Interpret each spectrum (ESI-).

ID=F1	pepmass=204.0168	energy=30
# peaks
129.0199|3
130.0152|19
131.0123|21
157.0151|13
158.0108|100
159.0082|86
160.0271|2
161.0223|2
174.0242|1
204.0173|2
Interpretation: Mass differences fit CH2O2 to 158.0108, C2H2O3 to 130.0152. tR 18.8 min.

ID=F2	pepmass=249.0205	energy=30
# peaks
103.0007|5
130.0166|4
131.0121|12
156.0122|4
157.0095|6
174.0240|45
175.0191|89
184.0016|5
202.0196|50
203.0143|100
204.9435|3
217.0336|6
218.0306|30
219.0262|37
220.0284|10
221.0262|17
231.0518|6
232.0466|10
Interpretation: Mass differences fit CH2O2 to 203.0143, C2H2O3 to 175.0191. tR 18.9 min.

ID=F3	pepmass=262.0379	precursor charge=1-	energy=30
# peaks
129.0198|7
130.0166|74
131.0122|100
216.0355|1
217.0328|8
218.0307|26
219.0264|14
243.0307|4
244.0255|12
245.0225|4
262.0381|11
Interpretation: Reads as metal adduct ion. tR 18.9 min.

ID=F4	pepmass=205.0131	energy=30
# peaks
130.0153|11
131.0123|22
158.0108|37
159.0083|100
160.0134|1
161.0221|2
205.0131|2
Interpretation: Tentative composition C10H5O5-. Another ion of the same compound would help confirm this. tR 18.9 min.

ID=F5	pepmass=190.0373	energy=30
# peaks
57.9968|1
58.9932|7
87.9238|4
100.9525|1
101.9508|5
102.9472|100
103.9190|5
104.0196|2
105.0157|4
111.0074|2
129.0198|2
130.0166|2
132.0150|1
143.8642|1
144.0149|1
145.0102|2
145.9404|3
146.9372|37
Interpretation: Reads as inorganic or metal-containing ion. tR 18.8 min.

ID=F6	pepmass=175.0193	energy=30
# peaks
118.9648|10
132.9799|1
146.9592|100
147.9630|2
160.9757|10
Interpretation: Reads as inorganic or metal-containing ion. tR 18.9 min.

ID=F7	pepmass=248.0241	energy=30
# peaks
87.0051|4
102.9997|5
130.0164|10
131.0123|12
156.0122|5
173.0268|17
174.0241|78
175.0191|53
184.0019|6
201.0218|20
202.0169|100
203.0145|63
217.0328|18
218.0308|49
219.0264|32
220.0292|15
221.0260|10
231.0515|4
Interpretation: Mass differences fit CH2O2 to 202.0169. tR 18.9 min.

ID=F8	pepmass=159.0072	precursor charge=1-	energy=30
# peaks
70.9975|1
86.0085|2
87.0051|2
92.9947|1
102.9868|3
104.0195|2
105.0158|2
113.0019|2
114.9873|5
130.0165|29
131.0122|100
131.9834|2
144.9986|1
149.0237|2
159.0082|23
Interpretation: C9H3O3-; most likely C9H4O3 as [M-H]-. No structure assigned. tR 18.8 min.

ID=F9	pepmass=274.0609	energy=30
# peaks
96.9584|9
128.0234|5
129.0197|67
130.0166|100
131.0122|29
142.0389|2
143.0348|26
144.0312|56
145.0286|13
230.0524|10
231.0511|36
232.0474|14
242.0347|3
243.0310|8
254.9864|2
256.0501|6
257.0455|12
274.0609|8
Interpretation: Unknown. tR 18.8 min.

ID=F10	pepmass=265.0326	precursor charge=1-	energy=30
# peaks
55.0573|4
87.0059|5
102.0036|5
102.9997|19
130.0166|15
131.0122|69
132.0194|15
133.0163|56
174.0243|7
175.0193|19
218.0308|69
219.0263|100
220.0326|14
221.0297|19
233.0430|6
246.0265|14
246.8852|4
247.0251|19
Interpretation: Mass differences fit CH2O2 to 219.0263. tR 18.9 min.

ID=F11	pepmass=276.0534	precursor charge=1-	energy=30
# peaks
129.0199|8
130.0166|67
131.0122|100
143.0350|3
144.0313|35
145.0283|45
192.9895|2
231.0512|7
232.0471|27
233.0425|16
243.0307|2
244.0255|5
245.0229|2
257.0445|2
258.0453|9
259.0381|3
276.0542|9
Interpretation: Candidate ion formulas, none certain: C13H11ClN3O2- (score 0.16, explains 59%). tR 18.8 min.

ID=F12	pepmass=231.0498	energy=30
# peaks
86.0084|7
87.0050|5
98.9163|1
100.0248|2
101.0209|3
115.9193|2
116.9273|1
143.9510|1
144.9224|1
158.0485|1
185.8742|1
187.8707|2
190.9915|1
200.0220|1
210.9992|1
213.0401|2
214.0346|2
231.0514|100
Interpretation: Reads as inorganic or metal-containing ion. This scan alone may not settle the call. tR 18.8 min.

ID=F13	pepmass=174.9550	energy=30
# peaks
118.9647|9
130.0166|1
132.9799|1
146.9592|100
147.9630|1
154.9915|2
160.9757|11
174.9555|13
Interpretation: Probably not a sample metabolite as such: calcium adduct ion, CaC3H3O6-. This scan alone may not settle the call. tR 18.8 min.

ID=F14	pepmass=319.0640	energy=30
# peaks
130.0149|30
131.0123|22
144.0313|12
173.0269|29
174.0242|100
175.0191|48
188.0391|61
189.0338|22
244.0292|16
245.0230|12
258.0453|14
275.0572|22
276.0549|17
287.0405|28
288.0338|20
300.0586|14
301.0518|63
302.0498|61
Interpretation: Mass differences fit H2O to 301.0518, C2H5NO2 to 244.0292. tR 18.8 min.

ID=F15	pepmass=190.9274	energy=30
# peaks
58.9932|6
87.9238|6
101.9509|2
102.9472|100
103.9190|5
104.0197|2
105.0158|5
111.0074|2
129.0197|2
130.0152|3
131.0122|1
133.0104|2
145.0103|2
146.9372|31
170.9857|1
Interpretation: Reads as inorganic or metal-containing ion. tR 18.8 min.

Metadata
Organism: Homo sapiens
Instrument: Agilent 6545 QTOF
Sample: genotype: control (empty vector); strain: MDA-MB-231; material: breast cancer cells; extract: 80% methanol; chromatography: Reversed phase; Agilent InfityLab Poroshell 120 SB-C18 (100 x 2.1mm, 2.7um)
Project: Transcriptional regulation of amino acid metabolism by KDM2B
